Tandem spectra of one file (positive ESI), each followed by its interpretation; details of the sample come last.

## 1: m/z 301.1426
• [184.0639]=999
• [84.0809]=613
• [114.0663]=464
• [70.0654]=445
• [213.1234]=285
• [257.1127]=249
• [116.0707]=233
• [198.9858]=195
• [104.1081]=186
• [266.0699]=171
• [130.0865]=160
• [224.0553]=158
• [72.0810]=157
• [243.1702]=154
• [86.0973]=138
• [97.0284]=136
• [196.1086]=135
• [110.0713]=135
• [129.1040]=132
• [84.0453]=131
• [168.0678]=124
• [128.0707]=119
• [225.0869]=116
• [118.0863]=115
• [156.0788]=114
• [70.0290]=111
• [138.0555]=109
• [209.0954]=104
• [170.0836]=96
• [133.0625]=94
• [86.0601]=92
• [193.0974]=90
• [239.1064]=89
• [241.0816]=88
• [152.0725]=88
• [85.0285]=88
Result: Low-mass fragments fit 118.0863 C5H12NO2+, 116.0707 C5H10NO2+, 104.1081 C5H14NO+, 86.0973 C5H12N+, 84.0809 C5H10N+, 84.0453 C4H6NO+, 72.0810 C4H10N+, 70.0654 C4H8N+. Often a marker: 104.1081 (choline), 84.0809 (lysine or pipecolate immonium), 70.0654 (proline immonium); isomers are possible. Observed at 0.4 min.

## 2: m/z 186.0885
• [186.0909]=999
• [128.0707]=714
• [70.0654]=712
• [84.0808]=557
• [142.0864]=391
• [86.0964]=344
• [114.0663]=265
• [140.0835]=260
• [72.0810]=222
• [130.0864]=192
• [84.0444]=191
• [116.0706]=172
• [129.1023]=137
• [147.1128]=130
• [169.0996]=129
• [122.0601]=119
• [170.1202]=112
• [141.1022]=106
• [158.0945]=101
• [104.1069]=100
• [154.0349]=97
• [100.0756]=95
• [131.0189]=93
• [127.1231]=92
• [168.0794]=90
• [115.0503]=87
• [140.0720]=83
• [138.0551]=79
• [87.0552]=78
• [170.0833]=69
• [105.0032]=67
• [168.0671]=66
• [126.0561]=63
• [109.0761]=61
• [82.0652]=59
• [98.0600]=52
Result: Tentative formulas, best first: C7H12N3O3+ (66% of fragment height). Mass differences fit CO to 158.0945, CH2O2 to 140.0835. Low-mass fragments fit 140.0720 C7H10NO2+, 116.0706 C5H10NO2+, 104.1069 C5H14NO+, 86.0964 C5H12N+, 84.0808 C5H10N+, 84.0444 C4H6NO+, 72.0810 C4H10N+, 70.0654 C4H8N+. Often a marker: 86.0964 (leucine or isoleucine immonium), 84.0808 (lysine or pipecolate immonium), 84.0444 (glutamate or glutamine fragment); isomers are possible. Observed at 0.4 min.

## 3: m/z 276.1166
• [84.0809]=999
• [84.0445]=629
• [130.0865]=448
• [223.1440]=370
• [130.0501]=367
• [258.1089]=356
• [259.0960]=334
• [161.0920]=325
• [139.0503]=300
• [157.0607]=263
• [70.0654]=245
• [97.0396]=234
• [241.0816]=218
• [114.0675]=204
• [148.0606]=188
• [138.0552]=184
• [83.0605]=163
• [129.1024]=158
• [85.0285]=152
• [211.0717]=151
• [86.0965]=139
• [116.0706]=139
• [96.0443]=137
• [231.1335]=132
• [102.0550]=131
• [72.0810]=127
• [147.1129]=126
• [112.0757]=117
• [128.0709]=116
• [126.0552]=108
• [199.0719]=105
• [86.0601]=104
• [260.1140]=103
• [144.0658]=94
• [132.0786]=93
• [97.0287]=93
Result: Tentative formulas, best first: C10H18N3O6+ (89% of fragment height). Low-mass fragments fit 116.0706 C5H10NO2+, 102.0550 C4H8NO2+, 97.0396 C4H5N2O+, 86.0965 C5H12N+, 84.0809 C5H10N+, 84.0445 C4H6NO+, 83.0605 C4H7N2+, 70.0654 C4H8N+. Often a marker: 84.0809 (lysine or pipecolate immonium), 84.0445 (glutamate or glutamine fragment), 70.0654 (proline immonium); isomers are possible. Observed at 0.4 min.

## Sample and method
Organism: Mus musculus
Instrument: Q-Exactive
Preparation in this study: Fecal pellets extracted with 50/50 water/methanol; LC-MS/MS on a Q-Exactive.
Sample: time: collection 1; treatment: room air control; latitude and longitude as deposited: 32.84 N, 117.26 W; medium: high-fat diet; material: feces; extract: 50/50 water/methanol; dose: 4 weeks; setting: On counter; cage: 12; genotype: LDLR knockout
Data set: Mouse Fecal Metabolites
